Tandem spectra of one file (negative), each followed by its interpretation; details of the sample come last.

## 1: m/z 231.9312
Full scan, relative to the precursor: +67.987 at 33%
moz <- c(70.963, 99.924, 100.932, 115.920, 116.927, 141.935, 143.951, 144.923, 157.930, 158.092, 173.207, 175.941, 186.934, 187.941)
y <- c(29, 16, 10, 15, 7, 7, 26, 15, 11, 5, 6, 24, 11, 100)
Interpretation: Reads as inorganic or metal-containing ion. (p = 0.80). tR 26.1 min. Energy setting: 21.5.

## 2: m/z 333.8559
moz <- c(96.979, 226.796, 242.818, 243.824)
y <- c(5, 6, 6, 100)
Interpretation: Reads as inorganic or metal-containing ion. A better scan would help confirm this. (p = 0.78). tR 26.2 min. Energy setting: 21.5.

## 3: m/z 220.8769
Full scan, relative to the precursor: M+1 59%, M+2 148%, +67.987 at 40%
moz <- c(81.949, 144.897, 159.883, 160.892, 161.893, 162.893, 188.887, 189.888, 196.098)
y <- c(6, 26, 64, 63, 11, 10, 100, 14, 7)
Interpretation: Reads as inorganic or metal-containing ion. (p = 0.80). tR 26.3 min. Energy setting: 21.5.

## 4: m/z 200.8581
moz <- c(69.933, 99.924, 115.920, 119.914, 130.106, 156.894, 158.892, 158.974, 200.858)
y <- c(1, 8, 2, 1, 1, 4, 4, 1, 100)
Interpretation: Reads as inorganic or metal-containing ion. (p = 0.80). tR 26.3 min. Energy setting: 21.5.

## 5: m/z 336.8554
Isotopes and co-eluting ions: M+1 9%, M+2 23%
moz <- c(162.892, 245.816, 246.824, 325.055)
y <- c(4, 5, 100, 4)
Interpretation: Reads as inorganic or metal-containing ion. (p = 0.80). tR 26.3 min. Energy setting: 21.5.

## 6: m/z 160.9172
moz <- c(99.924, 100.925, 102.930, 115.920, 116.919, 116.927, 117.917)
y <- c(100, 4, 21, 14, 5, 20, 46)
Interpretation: Reads as inorganic or metal-containing ion. (p = 0.80) The spectrum may be mixed. tR 26.1 min. Energy setting: 21.5.

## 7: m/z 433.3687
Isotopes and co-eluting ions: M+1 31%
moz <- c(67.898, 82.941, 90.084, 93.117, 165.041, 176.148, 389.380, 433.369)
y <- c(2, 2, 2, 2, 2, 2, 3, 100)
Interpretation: Ion formula probably C28H49O3-. tR 26.2 min. Energy setting: 21.5.

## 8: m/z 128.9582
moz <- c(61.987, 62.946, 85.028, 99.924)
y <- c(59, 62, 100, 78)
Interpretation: Reads as inorganic or metal-containing ion. (p = 0.65) The spectrum may be mixed. tR 26.2 min. Energy setting: 21.5.

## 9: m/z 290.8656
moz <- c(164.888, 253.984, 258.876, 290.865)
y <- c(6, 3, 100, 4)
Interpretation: Reads as inorganic or metal-containing ion. (p = 0.65). tR 26.1 min. Energy setting: 21.5.

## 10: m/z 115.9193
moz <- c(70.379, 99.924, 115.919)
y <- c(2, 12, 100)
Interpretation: Reads as inorganic or metal-containing ion. A better scan would help confirm this. (p = 0.78). tR 26.1 min. Energy setting: 21.5.

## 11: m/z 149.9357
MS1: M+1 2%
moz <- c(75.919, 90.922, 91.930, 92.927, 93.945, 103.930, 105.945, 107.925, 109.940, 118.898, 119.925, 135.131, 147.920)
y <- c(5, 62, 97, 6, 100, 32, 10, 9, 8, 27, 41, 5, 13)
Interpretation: Reads as inorganic or metal-containing ion. (p = 0.80). tR 26.2 min. Energy setting: 21.5.

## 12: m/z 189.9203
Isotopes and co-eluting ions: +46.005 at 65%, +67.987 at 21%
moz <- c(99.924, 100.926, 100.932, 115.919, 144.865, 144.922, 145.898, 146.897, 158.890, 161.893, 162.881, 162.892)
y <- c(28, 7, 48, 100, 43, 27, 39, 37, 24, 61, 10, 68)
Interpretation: Reads as inorganic or metal-containing ion. (p = 0.80). tR 26.2 min. Energy setting: 21.5.

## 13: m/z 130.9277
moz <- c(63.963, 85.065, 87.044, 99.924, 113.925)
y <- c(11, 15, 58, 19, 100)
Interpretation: Reads as inorganic or metal-containing ion. (p = 0.80) The spectrum may be mixed. tR 26.2 min. Energy setting: 21.5.

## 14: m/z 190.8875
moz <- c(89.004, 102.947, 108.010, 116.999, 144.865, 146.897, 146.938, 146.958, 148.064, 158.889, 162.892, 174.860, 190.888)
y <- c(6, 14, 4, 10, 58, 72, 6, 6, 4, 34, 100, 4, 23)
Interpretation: Reads as inorganic or metal-containing ion. (p = 0.80) The spectrum may be mixed. tR 26.2 min. Energy setting: 21.5.

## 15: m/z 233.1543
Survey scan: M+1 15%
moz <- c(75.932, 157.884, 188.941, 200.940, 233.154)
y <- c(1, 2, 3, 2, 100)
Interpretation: Reads as inorganic or metal-containing ion. A better scan would help confirm this. (p = 0.78). tR 26.2 min. Energy setting: 21.5.

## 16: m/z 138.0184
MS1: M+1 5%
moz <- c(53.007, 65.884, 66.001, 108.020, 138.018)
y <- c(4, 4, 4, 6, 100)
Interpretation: Reads as inorganic or metal-containing ion. A better scan would help confirm this. (p = 0.78). tR 26.3 min. Energy setting: 21.5.

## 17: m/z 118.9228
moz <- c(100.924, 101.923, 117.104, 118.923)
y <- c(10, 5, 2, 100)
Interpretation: Reads as inorganic or metal-containing ion. A better scan would help confirm this. (p = 0.78) The spectrum may be mixed. tR 26.3 min. Energy setting: 21.5.

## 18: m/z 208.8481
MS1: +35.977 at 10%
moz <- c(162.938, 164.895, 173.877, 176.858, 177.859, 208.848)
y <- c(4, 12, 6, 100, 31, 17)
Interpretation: Reads as inorganic or metal-containing ion. (p = 0.80). tR 26.1 min. Energy setting: 21.5.

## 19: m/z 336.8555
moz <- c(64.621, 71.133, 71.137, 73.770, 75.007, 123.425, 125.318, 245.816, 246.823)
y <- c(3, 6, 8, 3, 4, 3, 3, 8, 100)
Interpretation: Reads as inorganic or metal-containing ion. (p = 0.80). tR 26.1 min. Energy setting: 21.5.

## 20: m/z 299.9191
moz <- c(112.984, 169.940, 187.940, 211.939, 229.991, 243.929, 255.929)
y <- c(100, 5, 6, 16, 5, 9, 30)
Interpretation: Reads as inorganic or metal-containing ion. (p = 0.80). tR 26.3 min. Energy setting: 21.5.

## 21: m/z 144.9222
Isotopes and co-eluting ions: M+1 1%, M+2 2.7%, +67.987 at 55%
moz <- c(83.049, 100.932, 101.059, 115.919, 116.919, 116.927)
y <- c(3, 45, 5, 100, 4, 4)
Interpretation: Reads as inorganic or metal-containing ion. (p = 0.80). tR 26.2 min. Energy setting: 21.5.

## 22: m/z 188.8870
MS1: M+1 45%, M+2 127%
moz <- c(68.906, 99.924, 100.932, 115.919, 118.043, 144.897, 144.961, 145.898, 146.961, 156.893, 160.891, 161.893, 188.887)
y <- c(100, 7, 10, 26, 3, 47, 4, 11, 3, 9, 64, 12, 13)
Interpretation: Reads as inorganic or metal-containing ion. (p = 0.80). tR 26.2 min. Energy setting: 21.5.

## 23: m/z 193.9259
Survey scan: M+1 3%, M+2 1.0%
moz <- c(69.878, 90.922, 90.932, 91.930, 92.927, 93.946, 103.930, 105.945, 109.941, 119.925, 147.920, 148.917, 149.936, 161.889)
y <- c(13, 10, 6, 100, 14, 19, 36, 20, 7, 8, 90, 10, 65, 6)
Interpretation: Reads as inorganic or metal-containing ion. (p = 0.80). tR 26.2 min. Energy setting: 21.5.

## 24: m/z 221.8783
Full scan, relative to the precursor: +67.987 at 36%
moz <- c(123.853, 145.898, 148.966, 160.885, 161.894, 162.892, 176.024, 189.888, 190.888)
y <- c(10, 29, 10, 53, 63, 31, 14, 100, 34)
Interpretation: Reads as inorganic or metal-containing ion. (p = 0.80). tR 26.3 min. Energy setting: 21.5.

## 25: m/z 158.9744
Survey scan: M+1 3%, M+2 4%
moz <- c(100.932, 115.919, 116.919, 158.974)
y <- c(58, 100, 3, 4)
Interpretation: Reads as inorganic or metal-containing ion. (p = 0.80). tR 26.1 min. Energy setting: 21.5.

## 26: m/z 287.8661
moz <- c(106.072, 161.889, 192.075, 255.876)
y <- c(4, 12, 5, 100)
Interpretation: Reads as inorganic or metal-containing ion. A better scan would help confirm this. (p = 0.78). tR 26.1 min. Energy setting: 21.5.

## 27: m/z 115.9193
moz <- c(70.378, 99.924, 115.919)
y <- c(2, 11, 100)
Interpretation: Reads as inorganic or metal-containing ion. A better scan would help confirm this. (p = 0.78). tR 26.3 min. Energy setting: 21.5.

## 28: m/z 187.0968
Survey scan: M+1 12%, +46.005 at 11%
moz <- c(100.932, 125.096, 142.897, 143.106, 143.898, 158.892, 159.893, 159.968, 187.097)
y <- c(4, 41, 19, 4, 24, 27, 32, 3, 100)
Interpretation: Reads as inorganic or metal-containing ion. A better scan would help confirm this. (p = 0.78). tR 26.2 min. Energy setting: 21.5.

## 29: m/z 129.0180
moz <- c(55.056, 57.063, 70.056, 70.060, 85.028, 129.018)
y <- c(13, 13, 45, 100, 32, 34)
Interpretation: Reads as inorganic or metal-containing ion. A better scan would help confirm this. (p = 0.78) The spectrum may be mixed. tR 26.2 min. Energy setting: 21.5.

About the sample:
Organism: Solanum lycopersicum
Instrument: Thermo Q Exactive Plus Orbitrap
Run details: extract: isopropanol/chloroform/methanol lipid extraction; strain: Moneymaker; treatment: hypoxia (48 h waterlogging); method: C30 reversed phase, negative mode; material: roots; chromatography: Reversed phase; Thermo Accucore C30 (150 x 2.1mm,2.6um)
Dataset: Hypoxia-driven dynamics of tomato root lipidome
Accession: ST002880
